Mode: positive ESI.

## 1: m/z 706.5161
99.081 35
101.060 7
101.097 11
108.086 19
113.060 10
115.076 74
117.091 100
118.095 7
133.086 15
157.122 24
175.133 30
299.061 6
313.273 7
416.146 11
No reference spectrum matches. Formula: undetermined. Small ions: 117.091 C6H13O2+, 115.076 C6H11O2+, 113.060 C6H9O2+, 101.097 C6H13O+, 101.060 C5H9O2+, 99.081 C6H11O+. Retention 33.8 min.

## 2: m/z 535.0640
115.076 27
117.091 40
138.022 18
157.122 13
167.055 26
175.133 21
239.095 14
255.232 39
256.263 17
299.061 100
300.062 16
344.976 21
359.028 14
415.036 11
Reads as siloxane background ion. Retention 33.8 min.

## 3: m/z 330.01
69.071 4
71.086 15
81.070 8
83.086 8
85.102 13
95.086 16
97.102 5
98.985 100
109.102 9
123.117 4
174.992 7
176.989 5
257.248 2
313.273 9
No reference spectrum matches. Formula: undetermined. Small ions: 109.102 C8H13+, 97.102 C7H13+, 95.086 C7H11+, 85.102 C6H13+, 83.086 C6H11+, 81.070 C6H9+, 71.086 C5H11+. Retention 33.8 min.

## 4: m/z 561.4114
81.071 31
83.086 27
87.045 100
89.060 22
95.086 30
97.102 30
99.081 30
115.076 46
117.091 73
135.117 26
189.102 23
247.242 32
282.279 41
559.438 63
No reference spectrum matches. Formula: undetermined. Small ions: 117.091 C6H13O2+, 115.076 C6H11O2+, 99.081 C6H11O+, 97.102 C7H13+, 95.086 C7H11+, 89.060 C4H9O2+, 87.045 C4H7O2+, 83.086 C6H11+, 81.071 C6H9+. Often a marker: 89.060 (polyethylene glycol unit); isomers are possible. Retention 33.8 min.

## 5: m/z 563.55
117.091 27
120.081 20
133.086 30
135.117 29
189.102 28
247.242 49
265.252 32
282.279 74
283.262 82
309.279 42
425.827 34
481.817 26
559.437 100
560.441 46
The ion at 282.279 would be the monomer if this is a proton-bound dimer. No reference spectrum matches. Formula: undetermined. Small ions: 120.081 C8H10N+, 117.091 C6H13O2+. Often a marker: 120.081 (phenylalanine immonium); isomers are possible. Retention 33.8 min.

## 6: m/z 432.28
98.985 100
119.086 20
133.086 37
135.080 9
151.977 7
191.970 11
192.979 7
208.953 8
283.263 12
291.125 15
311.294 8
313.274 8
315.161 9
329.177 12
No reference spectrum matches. Formula: undetermined. Small ions: 119.086 C9H11+. Retention 33.8 min.

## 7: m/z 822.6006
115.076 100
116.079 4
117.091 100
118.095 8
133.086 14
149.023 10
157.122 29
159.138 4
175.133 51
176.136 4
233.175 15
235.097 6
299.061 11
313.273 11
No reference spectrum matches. Formula: undetermined. Small ions: 117.091 C6H13O2+, 115.076 C6H11O2+. Retention 33.8 min.

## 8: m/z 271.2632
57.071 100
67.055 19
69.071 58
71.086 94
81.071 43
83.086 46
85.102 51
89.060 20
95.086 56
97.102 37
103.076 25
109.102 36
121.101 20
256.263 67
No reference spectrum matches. Formula: undetermined. Small ions: 103.076 C5H11O2+, 97.102 C7H13+, 89.060 C4H9O2+, 85.102 C6H13+, 83.086 C6H11+, 71.086 C5H11+, 69.071 C5H9+, 67.055 C5H7+. Often a marker: 89.060 (polyethylene glycol unit); isomers are possible. Retention 33.8 min.

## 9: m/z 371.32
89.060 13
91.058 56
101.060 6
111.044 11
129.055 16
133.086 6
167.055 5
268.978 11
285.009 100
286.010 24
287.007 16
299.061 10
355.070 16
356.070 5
Reads as siloxane background ion. Retention 33.8 min.

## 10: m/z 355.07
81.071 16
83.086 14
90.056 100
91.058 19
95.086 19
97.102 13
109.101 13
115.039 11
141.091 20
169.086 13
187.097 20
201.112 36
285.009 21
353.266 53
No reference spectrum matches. Formula: undetermined. Small ions: 115.039 C5H7O3+, 109.101 C8H13+, 97.102 C7H13+, 95.086 C7H11+, 90.056 C3H8NO2+, 83.086 C6H11+, 81.071 C6H9+. Retention 33.8 min.

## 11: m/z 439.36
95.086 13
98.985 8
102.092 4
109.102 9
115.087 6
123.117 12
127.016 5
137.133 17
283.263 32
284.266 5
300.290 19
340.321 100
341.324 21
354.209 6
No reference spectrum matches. Formula: undetermined. Small ions: 123.117 C9H15+, 115.087 C5H11N2O+, 109.102 C8H13+, 95.086 C7H11+. Retention 33.8 min.

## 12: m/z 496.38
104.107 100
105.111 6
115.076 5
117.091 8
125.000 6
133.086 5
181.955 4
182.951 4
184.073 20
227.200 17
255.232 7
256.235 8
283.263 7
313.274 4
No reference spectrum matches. Formula: undetermined. Small ions: 117.091 C6H13O2+, 115.076 C6H11O2+, 104.107 C5H14NO+. Often a marker: 104.107 (choline); isomers are possible. Retention 33.8 min.

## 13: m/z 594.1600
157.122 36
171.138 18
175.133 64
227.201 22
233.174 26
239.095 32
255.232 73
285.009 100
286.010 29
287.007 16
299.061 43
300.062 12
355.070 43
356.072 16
Reads as siloxane background ion. Retention 33.8 min.

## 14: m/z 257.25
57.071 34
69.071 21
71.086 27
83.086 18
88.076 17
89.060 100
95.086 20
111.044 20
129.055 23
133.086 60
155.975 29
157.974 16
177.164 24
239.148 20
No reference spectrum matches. Formula: undetermined. Small ions: 89.060 C4H9O2+, 83.086 C6H11+, 71.086 C5H11+, 69.071 C5H9+. Often a marker: 89.060 (polyethylene glycol unit); isomers are possible. Retention 33.8 min.

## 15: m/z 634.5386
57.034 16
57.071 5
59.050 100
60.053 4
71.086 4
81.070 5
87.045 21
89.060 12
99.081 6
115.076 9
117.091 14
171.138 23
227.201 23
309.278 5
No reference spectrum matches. Formula: undetermined. Small ions: 117.091 C6H13O2+, 115.076 C6H11O2+, 99.081 C6H11O+, 89.060 C4H9O2+, 87.045 C4H7O2+, 59.050 C3H7O+. Retention 33.8 min.

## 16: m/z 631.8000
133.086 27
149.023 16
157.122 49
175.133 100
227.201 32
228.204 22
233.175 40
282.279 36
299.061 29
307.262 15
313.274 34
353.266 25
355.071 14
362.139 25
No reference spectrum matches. Formula: undetermined. Retention 33.8 min.

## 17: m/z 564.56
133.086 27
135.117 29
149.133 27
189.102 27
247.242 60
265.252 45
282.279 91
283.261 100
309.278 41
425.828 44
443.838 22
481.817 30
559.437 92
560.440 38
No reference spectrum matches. Formula: undetermined. Small ions: 135.117 C10H15+. Retention 33.9 min.

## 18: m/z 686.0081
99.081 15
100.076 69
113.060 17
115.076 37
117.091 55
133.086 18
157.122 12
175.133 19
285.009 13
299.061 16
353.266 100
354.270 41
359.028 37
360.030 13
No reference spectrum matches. Formula: undetermined. Small ions: 117.091 C6H13O2+, 115.076 C6H11O2+, 113.060 C6H9O2+, 100.076 C5H10NO+, 99.081 C6H11O+. Retention 33.9 min.

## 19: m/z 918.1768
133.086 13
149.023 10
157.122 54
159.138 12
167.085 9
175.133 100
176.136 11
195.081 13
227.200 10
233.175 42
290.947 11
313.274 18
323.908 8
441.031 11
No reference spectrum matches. Formula: undetermined. Retention 33.9 min.

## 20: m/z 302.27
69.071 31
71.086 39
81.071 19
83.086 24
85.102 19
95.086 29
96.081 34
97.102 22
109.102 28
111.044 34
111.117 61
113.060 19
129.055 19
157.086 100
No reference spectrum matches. Formula: undetermined. Small ions: 111.117 C8H15+, 97.102 C7H13+, 96.081 C6H10N+, 95.086 C7H11+, 85.102 C6H13+, 83.086 C6H11+, 81.071 C6H9+, 71.086 C5H11+, 69.071 C5H9+. Retention 33.9 min.

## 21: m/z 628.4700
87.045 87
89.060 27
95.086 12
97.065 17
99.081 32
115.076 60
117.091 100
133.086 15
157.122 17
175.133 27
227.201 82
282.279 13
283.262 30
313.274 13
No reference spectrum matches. Formula: undetermined. Small ions: 117.091 C6H13O2+, 115.076 C6H11O2+, 99.081 C6H11O+, 97.065 C6H9O+, 95.086 C7H11+, 89.060 C4H9O2+, 87.045 C4H7O2+. Often a marker: 89.060 (polyethylene glycol unit); isomers are possible. Retention 33.9 min.

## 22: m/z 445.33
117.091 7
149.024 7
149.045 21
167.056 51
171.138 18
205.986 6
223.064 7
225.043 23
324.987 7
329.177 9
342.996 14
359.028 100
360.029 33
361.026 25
Reads as siloxane background ion. Retention 33.9 min.

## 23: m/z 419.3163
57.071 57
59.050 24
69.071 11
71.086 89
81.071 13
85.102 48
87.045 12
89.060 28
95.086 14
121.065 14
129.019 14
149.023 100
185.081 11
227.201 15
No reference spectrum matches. Formula: undetermined. Small ions: 121.065 C8H9O+, 95.086 C7H11+, 89.060 C4H9O2+, 87.045 C4H7O2+, 85.102 C6H13+, 81.071 C6H9+, 71.086 C5H11+, 69.071 C5H9+, 59.050 C3H7O+. Often a marker: 89.060 (polyethylene glycol unit); isomers are possible. Retention 33.9 min.

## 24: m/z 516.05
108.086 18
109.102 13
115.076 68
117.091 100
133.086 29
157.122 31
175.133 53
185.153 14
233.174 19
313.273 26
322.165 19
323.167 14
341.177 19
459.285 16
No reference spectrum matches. Formula: undetermined. Small ions: 117.091 C6H13O2+, 115.076 C6H11O2+, 109.102 C8H13+. Retention 33.9 min.

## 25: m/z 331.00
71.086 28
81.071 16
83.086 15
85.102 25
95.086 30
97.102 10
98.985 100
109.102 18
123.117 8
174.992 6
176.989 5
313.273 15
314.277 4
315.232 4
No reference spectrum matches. Formula: undetermined. Small ions: 123.117 C9H15+, 109.102 C8H13+, 97.102 C7H13+, 95.086 C7H11+, 85.102 C6H13+, 83.086 C6H11+, 81.071 C6H9+, 71.086 C5H11+. Retention 33.9 min.

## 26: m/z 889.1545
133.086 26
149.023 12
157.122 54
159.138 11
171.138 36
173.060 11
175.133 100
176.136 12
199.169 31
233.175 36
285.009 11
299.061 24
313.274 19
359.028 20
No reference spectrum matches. Formula: undetermined. Retention 33.9 min.

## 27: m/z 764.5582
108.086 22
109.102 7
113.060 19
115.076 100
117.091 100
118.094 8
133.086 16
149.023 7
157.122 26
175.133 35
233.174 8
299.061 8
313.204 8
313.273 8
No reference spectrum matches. Formula: undetermined. Small ions: 117.091 C6H13O2+, 115.076 C6H11O2+, 113.060 C6H9O2+, 109.102 C8H13+. Retention 33.9 min.

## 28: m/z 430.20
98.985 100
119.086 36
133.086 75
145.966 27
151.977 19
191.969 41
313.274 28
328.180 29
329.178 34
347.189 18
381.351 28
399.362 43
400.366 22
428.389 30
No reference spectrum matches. Formula: undetermined. Small ions: 119.086 C9H11+. Retention 33.9 min.

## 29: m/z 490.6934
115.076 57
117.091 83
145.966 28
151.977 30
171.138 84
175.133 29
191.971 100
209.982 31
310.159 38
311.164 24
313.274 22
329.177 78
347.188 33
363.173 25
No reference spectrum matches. Formula: undetermined. Small ions: 117.091 C6H13O2+, 115.076 C6H11O2+. Retention 33.9 min.

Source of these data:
Source: Theonella swinhoei
MS platform: Q Exactive
Strain: yellow chemotype
Material: whole sponge
Study: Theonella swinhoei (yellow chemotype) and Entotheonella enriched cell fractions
